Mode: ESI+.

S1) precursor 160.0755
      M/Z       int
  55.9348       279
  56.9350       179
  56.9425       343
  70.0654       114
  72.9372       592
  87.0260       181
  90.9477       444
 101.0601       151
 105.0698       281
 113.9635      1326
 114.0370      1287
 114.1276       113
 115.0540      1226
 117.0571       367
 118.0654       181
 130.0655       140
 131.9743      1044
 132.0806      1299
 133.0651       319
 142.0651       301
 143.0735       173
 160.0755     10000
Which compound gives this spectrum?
Ion formula C10H10NO+; adduct and structure open. Retention time: 64 s.

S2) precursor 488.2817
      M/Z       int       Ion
  70.0652       948  C4H8N+
  76.9783       499
  84.0807     10000 C5H10N+
  86.0964      1443 C5H12N+
 109.9183       583
 129.1022      8457 C6H13N2O+
 141.1024      1210 C7H13N2O+
 171.2125       532
 228.2257       637
 413.2510      1059 C18H33N6O5+
 488.2823      5688 C20H38N7O7+ (precursor)
Which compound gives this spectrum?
Ion formula probably C20H38N7O7+. This ion alone may not settle the call. Estimated probability 0.72. Retention time: 66 s.

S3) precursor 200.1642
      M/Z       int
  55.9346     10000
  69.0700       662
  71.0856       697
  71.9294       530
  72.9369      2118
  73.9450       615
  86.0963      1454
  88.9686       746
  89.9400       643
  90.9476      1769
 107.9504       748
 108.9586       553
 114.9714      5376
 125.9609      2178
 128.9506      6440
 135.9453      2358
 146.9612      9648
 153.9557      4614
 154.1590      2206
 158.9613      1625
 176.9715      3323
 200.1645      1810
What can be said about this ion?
Ion formula probably C11H22NO2+. Much of the strong signal is not assigned to this ion. Retention time: 67 s.

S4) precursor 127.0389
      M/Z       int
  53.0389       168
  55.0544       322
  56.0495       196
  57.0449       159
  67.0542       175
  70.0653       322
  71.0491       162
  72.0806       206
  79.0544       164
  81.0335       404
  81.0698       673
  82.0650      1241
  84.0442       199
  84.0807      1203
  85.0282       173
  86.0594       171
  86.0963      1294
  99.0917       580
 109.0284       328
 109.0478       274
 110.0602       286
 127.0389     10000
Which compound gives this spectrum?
Precursor loses H2O to 109.0284, C2H2O to 85.0282, CH2O2 to 81.0335, C2H2O3 to 53.0389. By mass alone: 109.0284 C6H5O2+, 85.0282 C4H5O2+, 81.0335 C5H5O+, 79.0544 C6H7+, 71.0491 C4H7O+, 67.0542 C5H7+, 57.0449 C2H5N2+, 55.0544 C4H7+, 53.0389 C4H5+. Retention time: 68 s.

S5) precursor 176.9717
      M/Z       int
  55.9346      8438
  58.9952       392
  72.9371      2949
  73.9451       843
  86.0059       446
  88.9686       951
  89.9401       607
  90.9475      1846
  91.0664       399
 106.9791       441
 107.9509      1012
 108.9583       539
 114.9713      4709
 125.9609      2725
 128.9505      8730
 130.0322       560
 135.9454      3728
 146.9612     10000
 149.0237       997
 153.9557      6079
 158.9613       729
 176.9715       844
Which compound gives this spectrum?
Reads as inorganic or metal-containing ion. Estimated probability 0.80. Retention time: 71 s.

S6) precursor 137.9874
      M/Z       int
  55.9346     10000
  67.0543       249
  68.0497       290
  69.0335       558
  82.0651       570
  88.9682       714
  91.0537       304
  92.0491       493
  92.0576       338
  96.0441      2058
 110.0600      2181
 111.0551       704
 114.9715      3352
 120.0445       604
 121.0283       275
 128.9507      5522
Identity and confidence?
Reads as inorganic or metal-containing ion. Estimated probability 0.80. Retention time: 72 s.

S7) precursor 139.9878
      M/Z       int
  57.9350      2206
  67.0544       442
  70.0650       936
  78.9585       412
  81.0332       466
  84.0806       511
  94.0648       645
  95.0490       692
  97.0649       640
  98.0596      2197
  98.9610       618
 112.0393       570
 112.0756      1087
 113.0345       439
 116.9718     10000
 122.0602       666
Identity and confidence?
Reads as inorganic or metal-containing ion. A better scan would help confirm this. Estimated probability 0.78. Retention time: 72 s.

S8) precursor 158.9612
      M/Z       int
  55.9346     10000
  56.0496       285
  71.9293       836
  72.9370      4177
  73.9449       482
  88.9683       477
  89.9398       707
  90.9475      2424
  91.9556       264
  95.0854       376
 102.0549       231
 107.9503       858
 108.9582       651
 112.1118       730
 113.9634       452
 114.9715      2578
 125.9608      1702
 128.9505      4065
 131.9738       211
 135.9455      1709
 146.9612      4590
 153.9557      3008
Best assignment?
Reads as inorganic or metal-containing ion. Estimated probability 0.80. Retention time: 72 s.

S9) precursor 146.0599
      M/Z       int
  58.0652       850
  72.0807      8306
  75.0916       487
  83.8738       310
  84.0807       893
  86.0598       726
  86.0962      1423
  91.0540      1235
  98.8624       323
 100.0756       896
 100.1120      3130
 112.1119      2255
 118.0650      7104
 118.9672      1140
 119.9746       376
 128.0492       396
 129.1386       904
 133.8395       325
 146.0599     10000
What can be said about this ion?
Ion formula probably C9H8NO+. Retention time: 75 s.

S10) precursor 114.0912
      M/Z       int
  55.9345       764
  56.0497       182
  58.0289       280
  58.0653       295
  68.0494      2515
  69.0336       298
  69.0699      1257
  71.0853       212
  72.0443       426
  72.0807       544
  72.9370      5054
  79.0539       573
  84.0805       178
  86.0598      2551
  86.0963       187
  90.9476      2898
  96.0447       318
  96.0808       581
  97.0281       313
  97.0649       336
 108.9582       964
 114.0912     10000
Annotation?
Ion C6H12NO+, likely [M+H]+ of C6H11NO; structure open. Retention time: 76 s.

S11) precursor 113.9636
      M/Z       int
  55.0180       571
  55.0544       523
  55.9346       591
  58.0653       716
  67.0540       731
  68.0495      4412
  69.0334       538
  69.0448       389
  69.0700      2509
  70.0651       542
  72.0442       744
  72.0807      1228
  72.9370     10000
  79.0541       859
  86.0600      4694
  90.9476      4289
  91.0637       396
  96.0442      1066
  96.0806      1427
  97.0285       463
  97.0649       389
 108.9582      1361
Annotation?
Probably not a sample metabolite as such: iron adduct ion, FeC2H4NO+. Estimated probability 0.97. Retention time: 76 s.

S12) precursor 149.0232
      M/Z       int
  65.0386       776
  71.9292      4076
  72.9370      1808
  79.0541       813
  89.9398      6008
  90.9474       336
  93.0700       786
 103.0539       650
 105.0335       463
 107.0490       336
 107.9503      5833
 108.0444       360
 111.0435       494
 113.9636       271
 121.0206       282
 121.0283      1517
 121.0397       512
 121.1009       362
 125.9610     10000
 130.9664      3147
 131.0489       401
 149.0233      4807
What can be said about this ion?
Reads as inorganic or metal-containing ion. Estimated probability 0.80. Retention time: 78 s.

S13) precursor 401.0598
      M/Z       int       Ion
  50.9723       304
  57.0337       768  C3H5O+
  70.0649       538
  98.9840      9585  H4O4P+
  99.9012       471
 155.0102     10000 C3H8O5P+
 173.0211       819 C3H10O6P+
 187.1083       405
 211.0355       575 C6H12O6P+
 229.0466      2003 C6H14O7P+
 234.9778       525
 247.0575       746 C6H16O8P+
 291.0031       907 C6H13O9P2+
 377.2651       469
What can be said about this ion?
Tentatively bis(glycerophospho)glycerol, O=P(O)(OCC(O)CO)OCC(O)COP(=O)(O)OCC(O)CO (C9H22O13P2, [M+H]+). Class: Organic phosphoric acids and derivatives. Estimated probability 0.62. Retention time: 79 s.
Candidates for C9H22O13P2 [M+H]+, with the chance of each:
- bis(glycerophospho)glycerol, O=P(O)(OCC(O)CO)OCC(O)COP(=O)(O)OCC(O)CO: 0.62
- O=P(O)(OCC(O)CO)OP(=O)(OCC(O)CO)OCC(O)CO: 0.08
- not listed: 0.30

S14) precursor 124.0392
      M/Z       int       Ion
  63.9714       134
  68.0494       187  C4H6N+
  80.0491       352  C5H6N+
  81.0697       230
  96.0442      2957 C5H6NO+
  96.0808       162
 106.0650       146
 108.8652       149
 110.1504       156
 112.0392      1232
 124.0392     10000 C6H6NO2+ (precursor)
Annotation?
Ion C6H6NO2+, likely [M+H]+ of C6H5NO2; structure open. Estimated probability 0.79. Retention time: 81 s.

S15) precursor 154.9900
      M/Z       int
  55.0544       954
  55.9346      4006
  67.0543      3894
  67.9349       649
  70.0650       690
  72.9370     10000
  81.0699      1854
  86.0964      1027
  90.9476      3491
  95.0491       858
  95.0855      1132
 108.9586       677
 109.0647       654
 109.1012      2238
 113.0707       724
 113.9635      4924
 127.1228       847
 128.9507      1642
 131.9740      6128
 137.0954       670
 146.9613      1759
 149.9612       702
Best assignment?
Reads as inorganic or metal-containing ion. Estimated probability 0.80. Retention time: 84 s.

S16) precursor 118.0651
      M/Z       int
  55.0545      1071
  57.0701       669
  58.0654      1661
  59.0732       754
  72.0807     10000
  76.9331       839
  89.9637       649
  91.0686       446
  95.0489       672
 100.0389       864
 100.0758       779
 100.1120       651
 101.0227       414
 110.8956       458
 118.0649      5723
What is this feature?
Ion formula C8H8N+; adduct and structure open. Retention time: 85 s.

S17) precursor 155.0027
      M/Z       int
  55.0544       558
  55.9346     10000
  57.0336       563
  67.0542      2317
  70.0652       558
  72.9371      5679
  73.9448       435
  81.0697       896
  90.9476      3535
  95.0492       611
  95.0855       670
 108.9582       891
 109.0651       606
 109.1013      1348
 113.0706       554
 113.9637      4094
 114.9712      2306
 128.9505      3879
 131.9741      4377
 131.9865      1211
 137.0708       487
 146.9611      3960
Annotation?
Reads as inorganic or metal-containing ion. Estimated probability 0.80. Retention time: 88 s.

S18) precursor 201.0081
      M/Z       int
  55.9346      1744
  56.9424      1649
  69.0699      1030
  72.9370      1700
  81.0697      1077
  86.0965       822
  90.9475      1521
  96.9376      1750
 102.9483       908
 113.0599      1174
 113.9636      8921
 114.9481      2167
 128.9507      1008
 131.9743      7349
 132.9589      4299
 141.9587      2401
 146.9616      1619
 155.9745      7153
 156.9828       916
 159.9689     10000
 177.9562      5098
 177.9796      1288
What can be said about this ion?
Reads as inorganic or metal-containing ion. Estimated probability 0.80. Retention time: 89 s.

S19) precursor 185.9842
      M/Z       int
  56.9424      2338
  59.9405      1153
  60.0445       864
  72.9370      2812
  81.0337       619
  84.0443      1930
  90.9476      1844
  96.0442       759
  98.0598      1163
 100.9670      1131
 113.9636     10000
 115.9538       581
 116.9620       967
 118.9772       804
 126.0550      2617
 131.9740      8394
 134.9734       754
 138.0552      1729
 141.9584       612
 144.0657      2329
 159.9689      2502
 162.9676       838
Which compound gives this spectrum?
Reads as inorganic or metal-containing ion. Estimated probability 0.80. Retention time: 89 s.

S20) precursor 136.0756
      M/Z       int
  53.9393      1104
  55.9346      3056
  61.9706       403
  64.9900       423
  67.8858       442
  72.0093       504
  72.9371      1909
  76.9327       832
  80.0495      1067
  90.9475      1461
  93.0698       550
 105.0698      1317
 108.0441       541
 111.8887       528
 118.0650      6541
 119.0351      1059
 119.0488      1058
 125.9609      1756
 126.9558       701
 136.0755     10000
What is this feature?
Ion formula C8H10NO+; adduct and structure open. Retention time: 90 s.

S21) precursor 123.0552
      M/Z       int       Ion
  55.0543       275   C4H7+
  67.0543       751   C5H7+
  68.0494       279  C4H6N+
  79.0542       335
  80.0492      1371  C5H6N+
  81.0697       928
  95.0491       934
  95.0602       683 C5H7N2+
  95.0853       817
  96.0442      2189 C5H6NO+
 106.0732       498
 120.9301       304
 123.0552     10000 C6H7N2O+ (precursor)
Which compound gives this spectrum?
Likely Nicotinamide, NC(=O)c1cccnc1 (C6H6N2O, [M+H]+). Class: Pyridines and derivatives. Estimated probability 0.86. Retention time: 94 s.
Candidates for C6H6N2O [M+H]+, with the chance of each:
- Nicotinamide, NC(=O)c1cccnc1: 0.86
- Isonicotinamide, NC(=O)c1ccncc1: 0.05
- not listed: 0.09

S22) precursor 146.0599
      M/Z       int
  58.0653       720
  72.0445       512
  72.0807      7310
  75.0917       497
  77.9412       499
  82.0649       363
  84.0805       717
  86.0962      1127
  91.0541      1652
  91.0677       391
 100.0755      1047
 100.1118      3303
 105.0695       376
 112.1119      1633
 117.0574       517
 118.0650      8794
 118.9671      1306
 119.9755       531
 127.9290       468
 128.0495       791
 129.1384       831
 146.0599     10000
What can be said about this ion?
Ion formula C9H8NO+; adduct and structure open. Retention time: 95 s.

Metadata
Organism or sample type: Mus musculus
MS platform: Q Exactive
Preparation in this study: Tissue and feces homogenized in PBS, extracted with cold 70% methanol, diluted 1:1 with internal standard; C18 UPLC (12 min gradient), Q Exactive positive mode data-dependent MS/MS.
Material: gallbladder
Extract: 70% methanol
Project: BAAT knockout mouse metabolome
Repository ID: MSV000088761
